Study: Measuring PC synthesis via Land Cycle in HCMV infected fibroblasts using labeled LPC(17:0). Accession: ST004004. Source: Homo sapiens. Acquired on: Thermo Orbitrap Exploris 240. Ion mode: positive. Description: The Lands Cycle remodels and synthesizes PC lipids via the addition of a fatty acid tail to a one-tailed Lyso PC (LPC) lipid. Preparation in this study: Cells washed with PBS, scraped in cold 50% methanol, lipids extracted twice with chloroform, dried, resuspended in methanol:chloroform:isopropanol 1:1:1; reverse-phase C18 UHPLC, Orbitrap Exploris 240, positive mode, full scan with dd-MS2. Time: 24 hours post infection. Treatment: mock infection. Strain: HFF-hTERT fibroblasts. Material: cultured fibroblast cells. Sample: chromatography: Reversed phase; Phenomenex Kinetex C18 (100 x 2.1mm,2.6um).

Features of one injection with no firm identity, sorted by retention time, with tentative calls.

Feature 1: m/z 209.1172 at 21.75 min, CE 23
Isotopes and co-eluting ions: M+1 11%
Vs (above 50% of base peak): m/z 135.080 [C9H11O+] 209.117 [C12H17O3+ (precursor)]
W (below 5%): m/z 149.023
Assignment: C12H17O3+; most likely C12H16O3 as [M+H]+. No structure assigned.

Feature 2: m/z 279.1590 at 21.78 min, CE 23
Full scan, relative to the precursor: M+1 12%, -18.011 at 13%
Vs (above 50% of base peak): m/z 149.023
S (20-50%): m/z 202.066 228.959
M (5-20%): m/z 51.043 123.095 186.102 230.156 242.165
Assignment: Tentative composition C16H23O4+.

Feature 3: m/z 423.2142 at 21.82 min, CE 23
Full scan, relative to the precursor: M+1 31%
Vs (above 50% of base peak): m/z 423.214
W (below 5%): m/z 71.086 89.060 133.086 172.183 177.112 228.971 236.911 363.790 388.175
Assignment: Unassigned.

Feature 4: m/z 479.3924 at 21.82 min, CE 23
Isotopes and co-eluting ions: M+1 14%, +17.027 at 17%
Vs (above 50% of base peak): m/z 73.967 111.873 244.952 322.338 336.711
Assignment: Tentative composition C29H52NO4+. What was isolated is the M+1 isotope of that ion.

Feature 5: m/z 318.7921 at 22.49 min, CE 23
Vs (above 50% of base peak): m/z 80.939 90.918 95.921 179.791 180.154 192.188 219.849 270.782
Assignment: Likely inorganic or metal-containing ion.

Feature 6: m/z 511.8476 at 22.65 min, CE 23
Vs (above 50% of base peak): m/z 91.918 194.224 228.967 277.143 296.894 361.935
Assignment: Likely inorganic or metal-containing ion.

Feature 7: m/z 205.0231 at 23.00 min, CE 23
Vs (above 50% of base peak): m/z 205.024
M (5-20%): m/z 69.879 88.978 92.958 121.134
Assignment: Likely inorganic or metal-containing ion. The spectrum may be mixed.

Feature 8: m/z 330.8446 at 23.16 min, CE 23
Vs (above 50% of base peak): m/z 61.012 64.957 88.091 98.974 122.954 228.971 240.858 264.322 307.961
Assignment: Likely inorganic or metal-containing ion.

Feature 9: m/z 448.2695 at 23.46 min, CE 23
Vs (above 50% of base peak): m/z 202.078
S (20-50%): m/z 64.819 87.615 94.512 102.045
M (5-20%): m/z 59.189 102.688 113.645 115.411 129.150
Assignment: Tentative composition C25H38NO6+. This ion alone may not settle the call. Much of the strong signal is not assigned to this ion.

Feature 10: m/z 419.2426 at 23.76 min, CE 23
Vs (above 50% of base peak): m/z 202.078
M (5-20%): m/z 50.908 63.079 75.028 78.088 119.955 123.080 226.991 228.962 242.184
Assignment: Tentative composition C24H35O6+. The spectrum may be mixed.

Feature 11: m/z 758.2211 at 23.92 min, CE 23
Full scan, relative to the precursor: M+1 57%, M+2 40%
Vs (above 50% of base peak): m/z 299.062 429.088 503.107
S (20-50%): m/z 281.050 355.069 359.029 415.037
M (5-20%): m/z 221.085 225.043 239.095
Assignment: Not annotated.

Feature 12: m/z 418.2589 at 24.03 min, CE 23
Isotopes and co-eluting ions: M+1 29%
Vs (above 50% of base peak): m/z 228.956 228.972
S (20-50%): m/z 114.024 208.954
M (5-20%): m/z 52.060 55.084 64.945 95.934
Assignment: Tentative composition C24H36NO5+. A better scan would help confirm this. Much of the strong signal is not assigned to this ion.

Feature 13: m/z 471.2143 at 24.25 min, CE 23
Vs (above 50% of base peak): m/z 202.078 [C16H10+•] 228.969 471.214 [C25H36KO6+ (precursor)]
M (5-20%): m/z 52.043 208.881 341.080
Assignment: Tentative composition C25H36KO6+.

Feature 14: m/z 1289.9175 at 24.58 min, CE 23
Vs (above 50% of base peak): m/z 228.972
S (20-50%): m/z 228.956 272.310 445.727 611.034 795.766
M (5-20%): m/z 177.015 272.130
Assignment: Tentative composition C66H121N12O13+.
Ranked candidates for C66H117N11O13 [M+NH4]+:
  C=CCOC(C)(C)CC1C(=O)NC(C(C)C)C(=O)N(C)C(CC(C)C)C(=O)NC(C)C(=O)NC(C)C(=O)N(C)C(CC(C)C)C(=O)N(C)C(CC(C)C)C(=O)N(C)C(C(C)C)C(=O)N(C)C(C(O)C(C)CC=CC)C(=O)NC(CC)C(=O)N(C)C(C)C(=O)N1C, p=0.20
  not listed, p=0.80

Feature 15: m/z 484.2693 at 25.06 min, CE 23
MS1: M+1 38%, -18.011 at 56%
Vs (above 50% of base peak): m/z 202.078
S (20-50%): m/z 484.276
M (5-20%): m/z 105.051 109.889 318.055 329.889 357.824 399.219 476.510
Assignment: Candidate ion formulas, none certain: C28H38NO6+ 0.12.
